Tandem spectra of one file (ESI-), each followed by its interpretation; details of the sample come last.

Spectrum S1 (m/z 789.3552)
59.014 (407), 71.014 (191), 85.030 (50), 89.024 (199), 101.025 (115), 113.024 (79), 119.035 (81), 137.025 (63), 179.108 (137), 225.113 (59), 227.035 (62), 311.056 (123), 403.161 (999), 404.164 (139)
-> Tentative composition C37H57O18-. (p = 0.66). Energy setting: 27.5.
Peak assignments: 59.014 = C2H3O2-; 71.014 = C3H3O2-; 85.030 = C4H5O2-; 89.024 = C3H5O3-; 101.025 = C4H5O3-; 113.024 = C5H5O3-; 119.035 = C4H7O4-; 137.025 = C7H5O3-; 179.108 = C11H15O2-; 225.113 = C12H17O4-; 227.035 = C13H7O4-; 311.056 = C17H11O6-; 403.161 = C18H27O10-

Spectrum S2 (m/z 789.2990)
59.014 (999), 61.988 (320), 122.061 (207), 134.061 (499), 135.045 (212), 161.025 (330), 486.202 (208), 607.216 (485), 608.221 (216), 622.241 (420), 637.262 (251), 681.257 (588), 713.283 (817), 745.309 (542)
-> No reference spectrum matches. Formula: undetermined. Losses from the precursor: CO2 to 745.309. By mass alone: 122.061 C7H8NO-, 59.014 C2H3O2-. Energy setting: 27.5.

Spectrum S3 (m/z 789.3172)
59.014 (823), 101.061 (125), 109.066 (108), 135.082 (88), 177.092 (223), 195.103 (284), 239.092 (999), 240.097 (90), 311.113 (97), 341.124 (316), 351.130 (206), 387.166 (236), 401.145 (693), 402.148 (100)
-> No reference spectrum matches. Formula: undetermined. By mass alone: 135.082 C9H11O-, 109.066 C7H9O-, 101.061 C5H9O2-, 59.014 C2H3O2-. Energy setting: 27.5.

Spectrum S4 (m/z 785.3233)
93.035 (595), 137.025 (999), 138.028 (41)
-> Tentative composition C37H53O18-. (p = 0.53). Energy setting: 27.5.
Peak assignments: 93.035 = C6H5O-; 137.025 = C7H5O3-

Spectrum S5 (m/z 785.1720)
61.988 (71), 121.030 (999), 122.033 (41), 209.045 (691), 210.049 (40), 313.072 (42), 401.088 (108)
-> [M-H]- of C40H34O17; best candidate, uncertain: O=C(O)c1ccc(C(=O)OCCOC(=O)c2ccc(C(=O)OCCOC(=O)c3ccc(C(=O)OCCOC(=O)c4ccc(C(=O)OCCO)cc4)cc3)cc2)cc1. (p = 0.67). Energy setting: 27.5.
Peak assignments: 121.030 = C7H5O2-; 209.045 = C10H9O5-; 313.072 = C17H13O6-; 401.088 = C20H17O9-
Possible structures for C40H34O17 [M-H]- (probability): O=C(O)c1ccc(C(=O)OCCOC(=O)c2ccc(C(=O)OCCOC(=O)c3ccc(C(=O)OCCOC(=O)c4ccc(C(=O)OCCO)cc4)cc3)cc2)cc1, p=0.67; not listed, p=0.33

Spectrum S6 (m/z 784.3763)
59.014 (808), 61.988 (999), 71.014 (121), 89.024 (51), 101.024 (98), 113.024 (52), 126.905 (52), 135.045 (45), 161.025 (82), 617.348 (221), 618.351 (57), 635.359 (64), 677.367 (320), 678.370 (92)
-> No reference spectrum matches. Formula: undetermined. By mass alone: 113.024 C5H5O3-, 101.024 C4H5O3-, 89.024 C3H5O3-, 71.014 C3H3O2-, 59.014 C2H3O2-. Energy setting: 27.5.

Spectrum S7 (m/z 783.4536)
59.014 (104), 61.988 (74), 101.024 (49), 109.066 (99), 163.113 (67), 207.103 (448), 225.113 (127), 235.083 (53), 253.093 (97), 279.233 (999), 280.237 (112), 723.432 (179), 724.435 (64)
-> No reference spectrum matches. Formula: undetermined. Losses from the precursor: C2H4O2 to 723.432. By mass alone: 163.113 C11H15O-, 109.066 C7H9O-, 59.014 C2H3O2-. Energy setting: 27.5.

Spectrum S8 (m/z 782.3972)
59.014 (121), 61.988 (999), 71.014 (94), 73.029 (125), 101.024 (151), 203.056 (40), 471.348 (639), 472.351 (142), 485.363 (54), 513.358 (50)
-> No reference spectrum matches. Formula: undetermined. By mass alone: 101.024 C4H5O3-, 73.029 C3H5O2-, 71.014 C3H3O2-, 59.014 C2H3O2-. Energy setting: 27.5.

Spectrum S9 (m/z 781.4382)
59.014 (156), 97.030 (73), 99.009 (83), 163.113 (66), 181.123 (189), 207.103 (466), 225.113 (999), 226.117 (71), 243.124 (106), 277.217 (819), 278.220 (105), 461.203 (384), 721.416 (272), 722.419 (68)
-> Tentative composition C41H65O14-. (p = 0.58). Energy setting: 27.5.
Peak assignments: 59.014 = C2H3O2-; 97.030 = C5H5O2-; 99.009 = C4H3O3-; 163.113 = C11H15O-; 181.123 = C11H17O2-; 207.103 = C12H15O3-; 225.113 = C12H17O4-; 243.124 = C12H19O5-; 277.217 = C18H29O2-; 461.203 = C21H33O11-; 721.416 = C39H61O12-

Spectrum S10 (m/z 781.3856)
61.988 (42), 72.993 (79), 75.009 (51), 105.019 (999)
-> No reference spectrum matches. Formula: undetermined. By mass alone: 105.019 C3H5O4-, 75.009 C2H3O3-, 72.993 C2HO3-. Energy setting: 27.5.

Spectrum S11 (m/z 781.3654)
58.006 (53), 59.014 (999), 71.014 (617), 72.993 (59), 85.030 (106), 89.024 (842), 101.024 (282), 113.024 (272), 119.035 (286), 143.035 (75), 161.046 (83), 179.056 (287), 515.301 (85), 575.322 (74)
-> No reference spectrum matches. Formula: undetermined. By mass alone: 143.035 C6H7O4-, 119.035 C4H7O4-, 113.024 C5H5O3-, 101.024 C4H5O3-, 89.024 C3H5O3-, 85.030 C4H5O2-, 72.993 C2HO3-, 71.014 C3H3O2-, 59.014 C2H3O2-. Commonly read as 113.024 (hexuronic acid or hexose fragment), 89.024 (lactate), though other structures fit. Energy setting: 27.5.

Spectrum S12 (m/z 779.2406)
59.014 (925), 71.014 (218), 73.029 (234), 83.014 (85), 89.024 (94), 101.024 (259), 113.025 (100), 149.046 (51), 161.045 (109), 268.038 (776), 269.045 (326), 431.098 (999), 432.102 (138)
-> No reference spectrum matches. Formula: undetermined. By mass alone: 149.046 C5H9O5-, 113.025 C5H5O3-, 101.024 C4H5O3-, 89.024 C3H5O3-, 83.014 C4H3O2-, 73.029 C3H5O2-, 71.014 C3H3O2-, 59.014 C2H3O2-. Energy setting: 27.5.

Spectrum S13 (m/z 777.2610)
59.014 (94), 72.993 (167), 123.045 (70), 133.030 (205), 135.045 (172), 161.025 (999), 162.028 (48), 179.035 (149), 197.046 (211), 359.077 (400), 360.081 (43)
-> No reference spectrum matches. Formula: undetermined. By mass alone: 123.045 C7H7O2-, 72.993 C2HO3-, 59.014 C2H3O2-. Energy setting: 27.5.

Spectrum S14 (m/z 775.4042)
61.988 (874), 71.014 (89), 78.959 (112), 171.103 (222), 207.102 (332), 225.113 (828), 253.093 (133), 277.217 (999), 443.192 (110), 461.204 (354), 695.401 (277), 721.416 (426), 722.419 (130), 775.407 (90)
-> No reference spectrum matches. Formula: undetermined. By mass alone: 171.103 C9H15O3-, 71.014 C3H3O2-. Energy setting: 27.5.

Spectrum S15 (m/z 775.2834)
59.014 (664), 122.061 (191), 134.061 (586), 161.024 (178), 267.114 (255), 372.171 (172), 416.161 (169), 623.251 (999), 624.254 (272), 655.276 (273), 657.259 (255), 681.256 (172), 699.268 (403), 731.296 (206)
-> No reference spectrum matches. Formula: undetermined. Losses from the precursor: CO2 to 731.296. By mass alone: 122.061 C7H8NO-, 59.014 C2H3O2-. Energy setting: 27.5.

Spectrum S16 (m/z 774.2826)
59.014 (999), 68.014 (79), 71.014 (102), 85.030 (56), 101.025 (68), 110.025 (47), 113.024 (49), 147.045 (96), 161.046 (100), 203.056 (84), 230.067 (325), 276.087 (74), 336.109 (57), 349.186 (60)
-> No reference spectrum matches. Formula: undetermined. By mass alone: 101.025 C4H5O3-, 85.030 C4H5O2-, 71.014 C3H3O2-, 68.014 C3H2NO-, 59.014 C2H3O2-. Energy setting: 27.5.

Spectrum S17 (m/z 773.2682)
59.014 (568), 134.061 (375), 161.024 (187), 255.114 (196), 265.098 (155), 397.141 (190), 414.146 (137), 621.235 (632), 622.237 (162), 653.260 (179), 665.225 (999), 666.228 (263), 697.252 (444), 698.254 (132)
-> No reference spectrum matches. Formula: undetermined. By mass alone: 59.014 C2H3O2-. Energy setting: 27.5.

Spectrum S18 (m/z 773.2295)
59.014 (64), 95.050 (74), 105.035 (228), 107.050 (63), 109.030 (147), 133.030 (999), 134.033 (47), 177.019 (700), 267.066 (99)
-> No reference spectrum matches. Formula: undetermined. By mass alone: 109.030 C6H5O2-, 107.050 C7H7O-, 95.050 C6H7O-, 59.014 C2H3O2-. Energy setting: 27.5.

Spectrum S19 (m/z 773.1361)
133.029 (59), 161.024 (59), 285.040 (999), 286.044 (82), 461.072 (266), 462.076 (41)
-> Ion C38H29O18-, likely [M-H]- of C38H30O18; structure open. (p = 0.78). Energy setting: 27.5.
Peak assignments: 133.029 = C8H5O2-; 161.024 = C9H5O3-; 285.040 = C15H9O6-

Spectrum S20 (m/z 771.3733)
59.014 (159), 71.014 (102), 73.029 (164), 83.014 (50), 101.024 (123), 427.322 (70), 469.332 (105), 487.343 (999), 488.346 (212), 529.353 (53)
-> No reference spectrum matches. Formula: undetermined. By mass alone: 101.024 C4H5O3-, 73.029 C3H5O2-, 71.014 C3H3O2-, 59.014 C2H3O2-. Energy setting: 27.5.

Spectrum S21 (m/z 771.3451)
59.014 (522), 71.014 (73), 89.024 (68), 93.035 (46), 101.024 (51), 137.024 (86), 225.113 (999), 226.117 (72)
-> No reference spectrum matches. Formula: undetermined. By mass alone: 101.024 C4H5O3-, 89.024 C3H5O3-, 71.014 C3H3O2-, 59.014 C2H3O2-. Energy setting: 27.5.

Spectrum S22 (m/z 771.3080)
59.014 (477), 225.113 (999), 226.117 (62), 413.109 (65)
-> Tentative composition C36H51O18-. (p = 0.87). Energy setting: 27.5.
Peak assignments: 59.014 = C2H3O2-; 225.113 = C12H17O4-; 413.109 = C18H21O11-

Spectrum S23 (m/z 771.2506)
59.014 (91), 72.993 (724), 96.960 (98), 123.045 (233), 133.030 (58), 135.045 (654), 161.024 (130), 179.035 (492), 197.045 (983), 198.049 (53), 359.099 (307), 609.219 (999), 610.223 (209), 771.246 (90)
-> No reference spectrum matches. Formula: undetermined. By mass alone: 123.045 C7H7O2-, 72.993 C2HO3-, 59.014 C2H3O2-. Energy setting: 27.5.

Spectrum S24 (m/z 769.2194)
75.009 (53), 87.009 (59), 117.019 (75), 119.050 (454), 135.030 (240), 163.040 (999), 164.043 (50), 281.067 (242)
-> Ion C34H41O20-, likely [M-H]- of C34H42O20; structure open. Likely class: Organooxygen compounds. (p = 0.87). Energy setting: 27.5.
Peak assignments: 75.009 = C2H3O3-; 87.009 = C3H3O3-; 117.019 = C4H5O4-; 119.050 = C8H7O-; 135.030 = C4H7O5-; 163.040 = C9H7O3-; 281.067 = C13H13O7-

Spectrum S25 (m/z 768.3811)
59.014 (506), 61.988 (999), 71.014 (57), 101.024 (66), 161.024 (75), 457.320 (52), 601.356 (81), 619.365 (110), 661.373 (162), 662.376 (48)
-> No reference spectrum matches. Formula: undetermined. By mass alone: 101.024 C4H5O3-, 71.014 C3H3O2-, 59.014 C2H3O2-. Energy setting: 27.5.

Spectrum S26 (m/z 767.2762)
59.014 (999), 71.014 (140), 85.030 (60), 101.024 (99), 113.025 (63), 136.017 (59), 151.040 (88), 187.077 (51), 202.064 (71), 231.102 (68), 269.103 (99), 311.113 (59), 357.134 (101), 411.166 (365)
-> Tentative composition C36H47O18-. (p = 0.82). Energy setting: 27.5.
Peak assignments: 59.014 = C2H3O2-; 71.014 = C3H3O2-; 85.030 = C4H5O2-; 101.024 = C4H5O3-; 113.025 = C5H5O3-; 151.040 = C8H7O3-; 187.077 = C12H11O2-; 231.102 = C14H15O3-; 269.103 = C13H17O6-; 411.166 = C20H27O9-

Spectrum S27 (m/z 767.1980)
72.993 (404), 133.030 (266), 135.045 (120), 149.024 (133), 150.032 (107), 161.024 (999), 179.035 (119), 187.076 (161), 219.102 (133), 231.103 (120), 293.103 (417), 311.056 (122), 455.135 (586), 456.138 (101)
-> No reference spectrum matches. Formula: undetermined. By mass alone: 149.024 C8H5O3-, 72.993 C2HO3-. Energy setting: 27.5.

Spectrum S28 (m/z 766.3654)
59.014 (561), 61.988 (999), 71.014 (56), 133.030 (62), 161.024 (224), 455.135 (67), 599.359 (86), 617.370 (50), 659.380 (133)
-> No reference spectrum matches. Formula: undetermined. By mass alone: 71.014 C3H3O2-, 59.014 C2H3O2-. Energy setting: 27.5.

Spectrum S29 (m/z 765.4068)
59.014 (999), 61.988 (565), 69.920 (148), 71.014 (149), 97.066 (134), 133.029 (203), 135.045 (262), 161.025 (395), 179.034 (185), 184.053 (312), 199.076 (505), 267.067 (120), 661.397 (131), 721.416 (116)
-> Tentative composition C40H61O14-. (p = 0.88). Energy setting: 27.5.
Peak assignments: 59.014 = C2H3O2-; 71.014 = C3H3O2-; 97.066 = C6H9O-; 133.029 = C8H5O2-; 135.045 = C8H7O2-; 161.025 = C9H5O3-; 184.053 = C12H8O2-•; 199.076 = C13H11O2-; 267.067 = C16H11O4-; 661.397 = C37H57O10-

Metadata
Species named by the depositors: Perilla frutescens
MS platform: Q Exactive
Project: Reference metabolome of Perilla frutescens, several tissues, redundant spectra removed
